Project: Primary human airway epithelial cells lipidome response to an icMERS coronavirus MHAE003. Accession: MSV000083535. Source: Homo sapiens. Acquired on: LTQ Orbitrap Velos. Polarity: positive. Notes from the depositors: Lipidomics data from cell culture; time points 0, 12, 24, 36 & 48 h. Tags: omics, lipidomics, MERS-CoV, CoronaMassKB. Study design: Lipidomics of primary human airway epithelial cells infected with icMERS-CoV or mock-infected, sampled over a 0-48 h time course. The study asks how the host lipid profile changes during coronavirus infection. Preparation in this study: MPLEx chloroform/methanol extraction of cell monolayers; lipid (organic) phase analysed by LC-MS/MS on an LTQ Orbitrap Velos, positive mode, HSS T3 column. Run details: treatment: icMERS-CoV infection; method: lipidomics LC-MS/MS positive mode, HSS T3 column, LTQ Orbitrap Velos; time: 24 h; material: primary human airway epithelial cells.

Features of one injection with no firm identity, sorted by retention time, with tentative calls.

{"spectrum_id": 1, "prec_mz": 760.5853, "charge_state": "1+", "rt_sec": 2686, "ions": [[184.1105,1.000,"C6H19NO3P+"],[575.6873,0.154],[742.6565,0.131],[619.7012,0.114],[281.0789,0.052,"C10H18O7P+"],[505.3139,0.051],[743.6824,0.050],[431.2480,0.038],[648.7902,0.038],[702.6766,0.035],[283.1191,0.035],[504.4417,0.026],[574.6667,0.025],[430.2903,0.021],[503.3397,0.021]]}
Result: A weak lead: PC 34:1, C42H82NO8P, [M+H]+.

{"spectrum_id": 2, "prec_mz": 263.2690, "charge_state": "1+", "rt_sec": 2786, "ions": [[132.1382,1.000,"C7H18NO+"],[245.2249,0.059],[109.1013,0.052,"C8H13+"],[123.1170,0.044,"C9H15+"],[95.0857,0.041,"C7H11+"],[137.1317,0.030],[149.1325,0.024],[151.1474,0.022],[206.1561,0.022],[161.1323,0.021],[165.1280,0.021],[108.9254,0.021]]}
Result: Best ion formula, uncertain: C14H35N2O2+.

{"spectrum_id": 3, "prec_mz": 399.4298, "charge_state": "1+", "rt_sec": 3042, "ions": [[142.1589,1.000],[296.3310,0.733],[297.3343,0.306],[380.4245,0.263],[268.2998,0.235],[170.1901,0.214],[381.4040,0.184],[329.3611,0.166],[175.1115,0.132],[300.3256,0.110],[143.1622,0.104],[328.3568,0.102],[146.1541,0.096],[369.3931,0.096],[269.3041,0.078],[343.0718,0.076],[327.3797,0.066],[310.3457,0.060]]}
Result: Low-mass fragments fit 170.1901 C11H24N+, 146.1541 C8H20NO+, 142.1589 C9H20N+.

{"spectrum_id": 4, "prec_mz": 682.5582, "charge_state": "1+", "rt_sec": 3196, "ions": [[264.2690,1.000,"C18H34N+"],[252.2689,0.124,"C17H34N+"],[282.2796,0.123,"C18H36NO+"],[504.5147,0.042,"C34H66NO+"],[520.5093,0.029],[256.2638,0.026]]}
Result: A weak lead: HexCer 34:1;O2, C40H77NO8, [M+H-H2O]+.

{"spectrum_id": 5, "prec_mz": 279.1600, "rt_sec": 3197, "ions": [[149.0234,1.000,"C8H5O3+"]]}
Result: [M+H]+ of C16H22O4; a weak lead is Dibutyl phthalate, CCCCOC(=O)c1ccccc1C(=O)OCCCC or something close to it. Likely class: Benzene and substituted derivatives.
Possible structures for C16H22O4 [M+H]+ (probability): Dibutyl phthalate, CCCCOC(=O)c1ccccc1C(=O)OCCCC: 0.52; Diisobutyl phthalate, CC(C)COC(=O)c1ccccc1C(=O)OCC(C)C: 0.07; MEHP, CCCCC(CC)COC(=O)c1ccccc1C(=O)O: 0.05; something else: 0.36

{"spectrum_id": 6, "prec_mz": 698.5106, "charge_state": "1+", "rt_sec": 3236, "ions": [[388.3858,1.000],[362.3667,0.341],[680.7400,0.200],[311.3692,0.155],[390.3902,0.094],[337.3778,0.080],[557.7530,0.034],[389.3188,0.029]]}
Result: Ion formula C39H73NO7P+; adduct and structure open. A better scan would help confirm this.

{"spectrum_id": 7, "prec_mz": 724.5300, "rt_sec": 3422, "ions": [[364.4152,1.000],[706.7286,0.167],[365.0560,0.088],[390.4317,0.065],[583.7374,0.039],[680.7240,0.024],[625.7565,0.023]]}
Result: Best ion formula, uncertain: C41H75NO7P+. A better scan would help confirm this. Much of the strong signal is not assigned to this ion.

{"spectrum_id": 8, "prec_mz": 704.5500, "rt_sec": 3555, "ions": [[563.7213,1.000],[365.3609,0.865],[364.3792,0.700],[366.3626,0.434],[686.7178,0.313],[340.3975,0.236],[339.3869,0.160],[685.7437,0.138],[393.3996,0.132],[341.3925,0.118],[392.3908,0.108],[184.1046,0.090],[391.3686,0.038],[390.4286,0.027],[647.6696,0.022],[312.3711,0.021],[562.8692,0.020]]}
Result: Best ion formula, uncertain: C39H77NO7P+. What was isolated is the M+2 isotope of that ion.

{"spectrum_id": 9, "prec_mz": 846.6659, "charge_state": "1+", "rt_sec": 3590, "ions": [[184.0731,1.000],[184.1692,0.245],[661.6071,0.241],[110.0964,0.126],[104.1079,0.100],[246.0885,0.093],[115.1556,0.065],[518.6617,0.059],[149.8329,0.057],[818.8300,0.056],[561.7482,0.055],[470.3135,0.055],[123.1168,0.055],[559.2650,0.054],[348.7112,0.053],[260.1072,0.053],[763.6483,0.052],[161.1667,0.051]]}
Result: Low-mass fragments fit 123.1168 C9H15+, 110.0964 C7H12N+, 104.1079 C5H14NO+.

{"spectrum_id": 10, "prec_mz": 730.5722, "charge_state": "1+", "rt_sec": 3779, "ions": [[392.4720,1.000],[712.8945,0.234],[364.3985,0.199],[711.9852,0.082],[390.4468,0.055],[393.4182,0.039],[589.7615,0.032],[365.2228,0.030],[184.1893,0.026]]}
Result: Ion formula C41H81NO7P+; adduct and structure open. A better scan would help confirm this. Much of the strong signal is not assigned to this ion.

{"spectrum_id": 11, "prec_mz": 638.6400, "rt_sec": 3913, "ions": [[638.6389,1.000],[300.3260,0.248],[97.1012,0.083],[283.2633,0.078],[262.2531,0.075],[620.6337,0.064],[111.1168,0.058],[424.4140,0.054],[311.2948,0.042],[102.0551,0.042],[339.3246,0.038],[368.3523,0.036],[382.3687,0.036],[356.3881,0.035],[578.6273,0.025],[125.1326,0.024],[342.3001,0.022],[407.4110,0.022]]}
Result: Ranked ion formulas (unconfirmed): C41H84NO3+, score 0.40. Precursor loses H2O to 620.6337. Low-mass fragments fit 125.1326 C9H17+, 111.1168 C8H15+, 102.0551 C4H8NO2+, 97.1012 C7H13+.

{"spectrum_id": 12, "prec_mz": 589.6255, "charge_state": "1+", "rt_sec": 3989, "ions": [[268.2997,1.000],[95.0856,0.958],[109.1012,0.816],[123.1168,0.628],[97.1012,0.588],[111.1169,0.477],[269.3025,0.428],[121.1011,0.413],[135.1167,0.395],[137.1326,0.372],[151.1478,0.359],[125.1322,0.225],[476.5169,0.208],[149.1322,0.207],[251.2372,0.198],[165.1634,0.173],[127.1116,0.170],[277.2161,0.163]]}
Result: Low-mass fragments fit 165.1634 C12H21+, 151.1478 C11H19+, 149.1322 C11H17+, 137.1326 C10H17+, 135.1167 C10H15+, 125.1322 C9H17+, 123.1168 C9H15+, 121.1011 C9H13+, 111.1169 C8H15+, 109.1012 C8H13+, 97.1012 C7H13+, 95.0856 C7H11+.

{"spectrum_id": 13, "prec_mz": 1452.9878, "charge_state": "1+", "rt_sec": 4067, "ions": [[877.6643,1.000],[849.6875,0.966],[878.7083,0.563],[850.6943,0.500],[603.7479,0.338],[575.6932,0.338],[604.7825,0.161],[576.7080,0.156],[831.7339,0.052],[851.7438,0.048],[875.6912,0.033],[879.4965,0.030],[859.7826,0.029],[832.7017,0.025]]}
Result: Best ion formula, uncertain: C79H146NaO17P2+. What was isolated is the M+1 isotope of that ion.

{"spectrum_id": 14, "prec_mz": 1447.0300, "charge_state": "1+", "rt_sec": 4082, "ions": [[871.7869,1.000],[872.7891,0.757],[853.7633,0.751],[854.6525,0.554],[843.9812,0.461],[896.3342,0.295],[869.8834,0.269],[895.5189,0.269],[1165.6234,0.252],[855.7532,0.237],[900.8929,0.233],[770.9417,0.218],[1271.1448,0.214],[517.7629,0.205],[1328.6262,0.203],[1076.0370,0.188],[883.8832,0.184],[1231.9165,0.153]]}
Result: Best ion formula, uncertain: C79H150NO17P2+. This ion alone may not settle the call. Much of the strong signal is not assigned to this ion.

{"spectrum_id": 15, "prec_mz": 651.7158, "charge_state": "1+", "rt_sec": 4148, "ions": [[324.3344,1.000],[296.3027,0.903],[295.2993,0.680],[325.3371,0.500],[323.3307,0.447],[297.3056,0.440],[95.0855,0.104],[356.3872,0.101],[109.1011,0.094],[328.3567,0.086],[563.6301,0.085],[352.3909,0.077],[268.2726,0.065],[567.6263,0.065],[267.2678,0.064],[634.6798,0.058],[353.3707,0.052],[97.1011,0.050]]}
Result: Low-mass fragments fit 109.1011 C8H13+, 95.0855 C7H11+.

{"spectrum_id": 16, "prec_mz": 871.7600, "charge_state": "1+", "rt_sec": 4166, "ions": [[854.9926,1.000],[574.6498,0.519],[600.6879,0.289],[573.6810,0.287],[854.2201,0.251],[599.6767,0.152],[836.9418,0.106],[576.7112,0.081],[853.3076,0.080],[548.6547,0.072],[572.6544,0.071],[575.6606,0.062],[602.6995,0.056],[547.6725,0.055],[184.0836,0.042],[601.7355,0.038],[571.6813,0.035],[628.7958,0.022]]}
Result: Best ion formula, uncertain: C51H104N2O6P+. A better scan would help confirm this.

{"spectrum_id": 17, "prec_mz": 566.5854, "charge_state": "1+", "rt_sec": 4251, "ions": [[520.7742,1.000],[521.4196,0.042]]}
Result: Best ion formula, uncertain: C37H76NO2+. Much of the strong signal is not assigned to this ion.

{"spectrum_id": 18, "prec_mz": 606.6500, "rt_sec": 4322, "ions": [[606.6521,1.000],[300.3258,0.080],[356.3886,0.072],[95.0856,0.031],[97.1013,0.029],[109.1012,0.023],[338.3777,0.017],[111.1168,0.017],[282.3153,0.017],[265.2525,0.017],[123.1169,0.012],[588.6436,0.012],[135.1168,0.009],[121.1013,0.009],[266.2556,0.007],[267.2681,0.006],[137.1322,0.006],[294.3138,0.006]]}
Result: Ranked ion formulas (unconfirmed): C41H84NO+, score 0.52. If C41H84NO+: assigned ions: 588.6436 C41H82N+, 356.3886 C23H50NO+, 338.3777 C23H48N+, 300.3258 C19H42NO+, 294.3138 C20H40N+, 282.3153 C19H40N+, 267.2681 C18H35O+, 265.2525 C18H33O+, 137.1322 C10H17+, 135.1168 C10H15+, 123.1169 C9H15+, 121.1013 C9H13+, 111.1168 C8H15+, 109.1012 C8H13+, 97.1013 C7H13+, 95.0856 C7H11+.

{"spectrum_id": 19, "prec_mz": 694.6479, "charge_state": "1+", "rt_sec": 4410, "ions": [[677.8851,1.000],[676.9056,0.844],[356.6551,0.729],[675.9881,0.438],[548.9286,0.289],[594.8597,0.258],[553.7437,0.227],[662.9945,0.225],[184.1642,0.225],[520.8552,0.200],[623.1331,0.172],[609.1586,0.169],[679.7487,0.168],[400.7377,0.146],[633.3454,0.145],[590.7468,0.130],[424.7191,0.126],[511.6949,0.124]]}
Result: Best ion formula, uncertain: C47H84NO2+. This ion alone may not settle the call.

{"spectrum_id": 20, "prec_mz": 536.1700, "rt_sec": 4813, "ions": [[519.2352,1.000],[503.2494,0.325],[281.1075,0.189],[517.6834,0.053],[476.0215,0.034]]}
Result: Reads as siloxane background ion. A better scan would help confirm this.

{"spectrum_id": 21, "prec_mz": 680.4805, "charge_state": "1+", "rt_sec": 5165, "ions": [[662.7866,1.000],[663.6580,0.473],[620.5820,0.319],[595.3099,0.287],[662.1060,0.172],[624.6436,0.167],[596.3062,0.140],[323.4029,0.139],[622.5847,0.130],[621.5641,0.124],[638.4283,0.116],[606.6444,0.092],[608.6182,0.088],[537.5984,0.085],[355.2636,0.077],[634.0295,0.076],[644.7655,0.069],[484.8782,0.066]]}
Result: Best ion formula, uncertain: C42H67NO4P+. This ion alone may not settle the call.

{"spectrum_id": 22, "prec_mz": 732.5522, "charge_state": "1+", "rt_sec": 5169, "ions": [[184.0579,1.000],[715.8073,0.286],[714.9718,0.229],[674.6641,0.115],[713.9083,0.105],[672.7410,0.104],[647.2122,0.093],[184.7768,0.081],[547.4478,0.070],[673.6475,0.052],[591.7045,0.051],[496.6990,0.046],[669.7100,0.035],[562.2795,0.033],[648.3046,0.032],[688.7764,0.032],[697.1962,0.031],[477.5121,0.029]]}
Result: Best ion formula, uncertain: C40H79NO8P+.

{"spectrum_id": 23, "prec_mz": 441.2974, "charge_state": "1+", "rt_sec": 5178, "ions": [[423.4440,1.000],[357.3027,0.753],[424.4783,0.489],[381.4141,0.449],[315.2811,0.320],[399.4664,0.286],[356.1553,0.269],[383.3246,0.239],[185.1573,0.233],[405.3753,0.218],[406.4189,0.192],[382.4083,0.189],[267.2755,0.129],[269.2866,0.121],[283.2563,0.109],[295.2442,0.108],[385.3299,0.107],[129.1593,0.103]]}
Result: Best ion formula, uncertain: C26H42NaO4+. This ion alone may not settle the call.

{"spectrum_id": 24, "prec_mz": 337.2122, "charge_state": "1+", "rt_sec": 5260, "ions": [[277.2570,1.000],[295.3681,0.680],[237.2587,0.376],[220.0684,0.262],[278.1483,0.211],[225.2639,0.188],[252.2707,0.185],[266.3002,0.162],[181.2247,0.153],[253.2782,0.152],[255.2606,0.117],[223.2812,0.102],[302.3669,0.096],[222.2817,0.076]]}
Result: Best ion formula, uncertain: C18H29N2O4+.

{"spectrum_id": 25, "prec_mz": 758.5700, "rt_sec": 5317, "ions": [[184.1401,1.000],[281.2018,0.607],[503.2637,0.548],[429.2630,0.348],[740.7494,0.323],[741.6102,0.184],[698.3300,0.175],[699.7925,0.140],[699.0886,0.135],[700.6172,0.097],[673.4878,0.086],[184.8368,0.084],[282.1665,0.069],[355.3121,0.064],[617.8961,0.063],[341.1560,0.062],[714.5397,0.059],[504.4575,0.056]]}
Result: Best ion formula, uncertain: C42H81NO8P+.

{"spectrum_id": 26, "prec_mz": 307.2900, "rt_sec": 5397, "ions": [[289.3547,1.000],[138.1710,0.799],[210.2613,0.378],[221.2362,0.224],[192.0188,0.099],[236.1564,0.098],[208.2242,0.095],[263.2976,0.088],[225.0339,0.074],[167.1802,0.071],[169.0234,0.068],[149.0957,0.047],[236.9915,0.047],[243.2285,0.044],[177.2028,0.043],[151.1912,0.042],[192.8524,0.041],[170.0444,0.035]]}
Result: Unknown.
